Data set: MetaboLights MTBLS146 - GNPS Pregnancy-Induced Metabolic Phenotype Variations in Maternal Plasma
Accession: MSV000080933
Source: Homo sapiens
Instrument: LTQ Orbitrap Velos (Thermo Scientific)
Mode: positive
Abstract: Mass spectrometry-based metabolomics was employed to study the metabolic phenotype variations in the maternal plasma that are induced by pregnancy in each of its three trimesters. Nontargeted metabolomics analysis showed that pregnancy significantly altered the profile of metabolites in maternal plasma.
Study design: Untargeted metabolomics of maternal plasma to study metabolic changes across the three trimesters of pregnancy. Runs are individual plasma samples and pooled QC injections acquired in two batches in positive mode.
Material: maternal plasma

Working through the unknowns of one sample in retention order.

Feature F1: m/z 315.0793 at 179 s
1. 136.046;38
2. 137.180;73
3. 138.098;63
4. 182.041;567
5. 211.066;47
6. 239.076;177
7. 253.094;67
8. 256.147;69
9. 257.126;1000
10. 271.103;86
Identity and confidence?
Ion formula probably C10H16N2NaO8+. A better scan would help confirm this. Some main peaks are unassigned, so the spectrum may be mixed.

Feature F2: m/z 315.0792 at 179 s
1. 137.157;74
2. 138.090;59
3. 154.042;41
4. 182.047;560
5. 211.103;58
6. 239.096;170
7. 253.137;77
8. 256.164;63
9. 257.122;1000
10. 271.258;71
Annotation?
Ion formula probably C10H16N2NaO8+. A better scan would help confirm this. Some main peaks are unassigned, so the spectrum may be mixed.

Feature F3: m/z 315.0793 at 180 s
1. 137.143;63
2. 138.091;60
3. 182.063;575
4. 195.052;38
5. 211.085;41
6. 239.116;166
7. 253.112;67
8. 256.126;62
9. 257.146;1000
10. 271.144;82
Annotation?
Ion formula probably C10H16N2NaO8+. A better scan would help confirm this. Some main peaks are unassigned, so the spectrum may be mixed.

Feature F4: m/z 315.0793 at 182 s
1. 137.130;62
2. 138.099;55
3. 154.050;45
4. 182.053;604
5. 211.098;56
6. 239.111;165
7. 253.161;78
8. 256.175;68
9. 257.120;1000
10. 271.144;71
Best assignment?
Ion formula probably C10H16N2NaO8+. A better scan would help confirm this. Some main peaks are unassigned, so the spectrum may be mixed.

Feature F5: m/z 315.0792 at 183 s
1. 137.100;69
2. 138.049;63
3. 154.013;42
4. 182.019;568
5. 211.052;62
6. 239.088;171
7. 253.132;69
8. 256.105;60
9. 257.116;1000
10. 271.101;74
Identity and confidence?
Ion formula probably C10H16N2NaO8+. A better scan would help confirm this. Some main peaks are unassigned, so the spectrum may be mixed.

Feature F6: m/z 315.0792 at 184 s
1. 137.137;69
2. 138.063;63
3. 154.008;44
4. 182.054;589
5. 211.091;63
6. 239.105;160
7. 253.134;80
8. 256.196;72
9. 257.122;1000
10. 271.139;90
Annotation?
Ion formula probably C10H16N2NaO8+. A better scan would help confirm this. Some main peaks are unassigned, so the spectrum may be mixed.

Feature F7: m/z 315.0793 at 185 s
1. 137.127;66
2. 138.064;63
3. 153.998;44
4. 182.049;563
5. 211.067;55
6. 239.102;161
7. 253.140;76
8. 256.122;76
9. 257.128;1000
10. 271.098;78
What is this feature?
Main product ions: 211.067 C7H12N2NaO4+, 153.998 C2H4NO7+. Ion formula probably C10H16N2NaO8+. Some main peaks are unassigned, so the spectrum may be mixed.

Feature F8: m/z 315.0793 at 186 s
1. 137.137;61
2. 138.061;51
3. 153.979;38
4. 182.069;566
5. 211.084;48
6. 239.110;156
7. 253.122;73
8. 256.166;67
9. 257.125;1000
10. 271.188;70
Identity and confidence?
Ion formula probably C10H16N2NaO8+. A better scan would help confirm this. Some main peaks are unassigned, so the spectrum may be mixed.

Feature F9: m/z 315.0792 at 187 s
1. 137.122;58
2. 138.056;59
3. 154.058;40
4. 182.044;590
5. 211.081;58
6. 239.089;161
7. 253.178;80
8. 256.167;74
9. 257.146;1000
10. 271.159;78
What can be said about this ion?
Ion formula probably C10H16N2NaO8+. A better scan would help confirm this. Some main peaks are unassigned, so the spectrum may be mixed.

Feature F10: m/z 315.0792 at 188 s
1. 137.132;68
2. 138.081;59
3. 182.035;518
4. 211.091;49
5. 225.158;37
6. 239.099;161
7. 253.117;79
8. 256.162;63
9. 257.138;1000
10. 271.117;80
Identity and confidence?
Ion formula probably C10H16N2NaO8+. A better scan would help confirm this. Some main peaks are unassigned, so the spectrum may be mixed.

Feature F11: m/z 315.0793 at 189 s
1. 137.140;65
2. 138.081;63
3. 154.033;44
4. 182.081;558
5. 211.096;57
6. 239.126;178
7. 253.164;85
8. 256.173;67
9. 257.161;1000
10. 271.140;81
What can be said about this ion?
Ion formula probably C10H16N2NaO8+. A better scan would help confirm this. Some main peaks are unassigned, so the spectrum may be mixed.

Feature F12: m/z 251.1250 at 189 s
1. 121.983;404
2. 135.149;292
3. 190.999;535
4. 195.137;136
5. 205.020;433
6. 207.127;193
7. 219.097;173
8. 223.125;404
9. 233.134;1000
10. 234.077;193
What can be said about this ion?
Ion formula probably C12H20NaO4+. Another ion of the same compound would help confirm this. Some main peaks are unassigned, so the spectrum may be mixed.

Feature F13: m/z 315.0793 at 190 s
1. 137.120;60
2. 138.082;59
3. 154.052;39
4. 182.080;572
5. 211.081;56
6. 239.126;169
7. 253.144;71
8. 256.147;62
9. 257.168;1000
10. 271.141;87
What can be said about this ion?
Ion formula probably C10H16N2NaO8+. A better scan would help confirm this. Some main peaks are unassigned, so the spectrum may be mixed.

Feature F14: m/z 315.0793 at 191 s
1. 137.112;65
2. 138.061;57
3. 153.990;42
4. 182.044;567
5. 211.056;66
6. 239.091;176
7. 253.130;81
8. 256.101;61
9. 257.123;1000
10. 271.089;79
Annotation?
Ion formula probably C10H16N2NaO8+. A better scan would help confirm this. Some main peaks are unassigned, so the spectrum may be mixed.

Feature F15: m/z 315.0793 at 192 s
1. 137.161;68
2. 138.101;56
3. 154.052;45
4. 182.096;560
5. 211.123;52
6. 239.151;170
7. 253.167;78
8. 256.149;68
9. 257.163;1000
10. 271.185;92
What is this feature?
Ion formula probably C10H16N2NaO8+. A better scan would help confirm this. Some main peaks are unassigned, so the spectrum may be mixed.

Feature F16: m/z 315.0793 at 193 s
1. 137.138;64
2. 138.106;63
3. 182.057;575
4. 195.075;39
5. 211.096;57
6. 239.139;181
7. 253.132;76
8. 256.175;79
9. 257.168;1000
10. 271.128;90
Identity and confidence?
The ion is C10H16N2NaO8+. A better scan would help confirm this. Some main peaks are unassigned, so the spectrum may be mixed.

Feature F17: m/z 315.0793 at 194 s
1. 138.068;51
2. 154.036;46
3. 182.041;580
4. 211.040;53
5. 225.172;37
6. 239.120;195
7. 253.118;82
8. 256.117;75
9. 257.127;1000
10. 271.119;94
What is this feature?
Ion formula probably C10H16N2NaO8+. A better scan would help confirm this. Some main peaks are unassigned, so the spectrum may be mixed.

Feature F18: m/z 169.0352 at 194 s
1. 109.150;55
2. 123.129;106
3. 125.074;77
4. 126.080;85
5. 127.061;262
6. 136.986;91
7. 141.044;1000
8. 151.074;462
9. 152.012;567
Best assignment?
The ion is C5H5N4O3+. A better scan would help confirm this. Some main peaks are unassigned, so the spectrum may be mixed.

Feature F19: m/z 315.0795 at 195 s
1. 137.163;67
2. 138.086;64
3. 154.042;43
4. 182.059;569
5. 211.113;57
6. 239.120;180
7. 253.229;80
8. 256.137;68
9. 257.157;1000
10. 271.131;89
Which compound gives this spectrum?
Ion formula probably C10H16N2NaO8+. A better scan would help confirm this. Some main peaks are unassigned, so the spectrum may be mixed.

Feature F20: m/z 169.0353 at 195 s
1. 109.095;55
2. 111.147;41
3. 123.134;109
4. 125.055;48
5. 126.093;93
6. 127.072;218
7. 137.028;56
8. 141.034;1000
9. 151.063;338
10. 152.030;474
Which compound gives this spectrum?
Ion formula probably C5H5N4O3+. A better scan would help confirm this. Some main peaks are unassigned, so the spectrum may be mixed.

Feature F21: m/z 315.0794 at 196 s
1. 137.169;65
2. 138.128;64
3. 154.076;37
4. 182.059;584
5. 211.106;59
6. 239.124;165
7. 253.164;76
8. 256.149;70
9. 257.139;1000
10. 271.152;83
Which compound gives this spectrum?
Ion formula probably C10H16N2NaO8+. A better scan would help confirm this. Some main peaks are unassigned, so the spectrum may be mixed.

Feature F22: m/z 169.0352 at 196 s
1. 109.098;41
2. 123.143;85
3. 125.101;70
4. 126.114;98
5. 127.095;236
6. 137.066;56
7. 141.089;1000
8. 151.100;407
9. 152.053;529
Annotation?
Ion formula probably C5H5N4O3+. A better scan would help confirm this. Some main peaks are unassigned, so the spectrum may be mixed.

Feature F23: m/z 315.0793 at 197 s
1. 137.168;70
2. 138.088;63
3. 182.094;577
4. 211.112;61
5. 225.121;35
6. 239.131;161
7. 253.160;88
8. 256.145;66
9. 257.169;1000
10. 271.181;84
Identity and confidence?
Ion formula probably C10H16N2NaO8+. A better scan would help confirm this. Some main peaks are unassigned, so the spectrum may be mixed.

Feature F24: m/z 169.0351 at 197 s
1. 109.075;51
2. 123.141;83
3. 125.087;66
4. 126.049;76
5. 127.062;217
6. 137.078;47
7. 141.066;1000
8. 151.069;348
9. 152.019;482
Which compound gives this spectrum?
The ion is C5H5N4O3+. A better scan would help confirm this. Some main peaks are unassigned, so the spectrum may be mixed.

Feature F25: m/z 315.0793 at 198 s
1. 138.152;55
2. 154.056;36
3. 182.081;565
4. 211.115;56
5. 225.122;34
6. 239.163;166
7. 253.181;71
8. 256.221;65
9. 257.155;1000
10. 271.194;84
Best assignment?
Ion formula probably C10H16N2NaO8+. A better scan would help confirm this. Some main peaks are unassigned, so the spectrum may be mixed.

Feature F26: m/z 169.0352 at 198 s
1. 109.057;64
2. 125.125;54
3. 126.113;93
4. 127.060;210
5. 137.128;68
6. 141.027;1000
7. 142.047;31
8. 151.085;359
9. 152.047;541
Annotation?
The ion is C5H5N4O3+. A better scan would help confirm this. Some main peaks are unassigned, so the spectrum may be mixed.

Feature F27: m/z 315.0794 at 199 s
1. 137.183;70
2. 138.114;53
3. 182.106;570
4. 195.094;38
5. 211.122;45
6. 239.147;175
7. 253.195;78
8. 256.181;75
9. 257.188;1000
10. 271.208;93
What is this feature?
The ion is C10H16N2NaO8+. A better scan would help confirm this. Some main peaks are unassigned, so the spectrum may be mixed.

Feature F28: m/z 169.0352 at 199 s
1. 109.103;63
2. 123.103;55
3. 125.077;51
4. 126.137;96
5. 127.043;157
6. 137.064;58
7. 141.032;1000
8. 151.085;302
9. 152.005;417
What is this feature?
Ion formula probably C5H5N4O3+. A better scan would help confirm this. Some main peaks are unassigned, so the spectrum may be mixed.

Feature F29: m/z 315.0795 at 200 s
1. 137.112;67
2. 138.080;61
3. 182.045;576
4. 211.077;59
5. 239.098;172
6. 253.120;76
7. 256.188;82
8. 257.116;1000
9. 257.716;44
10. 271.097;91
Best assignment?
The ion is C10H16N2NaO8+. A better scan would help confirm this. Some main peaks are unassigned, so the spectrum may be mixed.

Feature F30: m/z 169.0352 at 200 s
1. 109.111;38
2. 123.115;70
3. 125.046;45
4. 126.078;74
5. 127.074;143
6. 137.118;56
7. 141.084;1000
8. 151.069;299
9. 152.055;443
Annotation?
Ion formula probably C5H5N4O3+. A better scan would help confirm this. Some main peaks are unassigned, so the spectrum may be mixed.

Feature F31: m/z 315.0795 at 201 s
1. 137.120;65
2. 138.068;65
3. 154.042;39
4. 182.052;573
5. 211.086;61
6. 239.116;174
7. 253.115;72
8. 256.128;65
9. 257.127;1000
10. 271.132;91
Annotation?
The ion is C10H16N2NaO8+. A better scan would help confirm this. Some main peaks are unassigned, so the spectrum may be mixed.

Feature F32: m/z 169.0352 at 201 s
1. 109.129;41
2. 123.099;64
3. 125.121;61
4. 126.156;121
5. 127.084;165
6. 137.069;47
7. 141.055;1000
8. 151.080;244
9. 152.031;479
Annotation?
Ion formula probably C5H5N4O3+. A better scan would help confirm this. Some main peaks are unassigned, so the spectrum may be mixed.

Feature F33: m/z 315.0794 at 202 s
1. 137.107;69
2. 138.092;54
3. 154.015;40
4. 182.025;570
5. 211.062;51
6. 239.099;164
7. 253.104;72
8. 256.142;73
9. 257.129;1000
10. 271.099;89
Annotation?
Ion formula probably C10H16N2NaO8+. A better scan would help confirm this. Some main peaks are unassigned, so the spectrum may be mixed.

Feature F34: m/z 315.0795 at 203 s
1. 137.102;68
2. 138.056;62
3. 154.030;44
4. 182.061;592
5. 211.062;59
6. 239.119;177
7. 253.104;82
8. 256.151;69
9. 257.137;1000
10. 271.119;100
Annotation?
Ion formula probably C10H16N2NaO8+. A better scan would help confirm this. Some main peaks are unassigned, so the spectrum may be mixed.
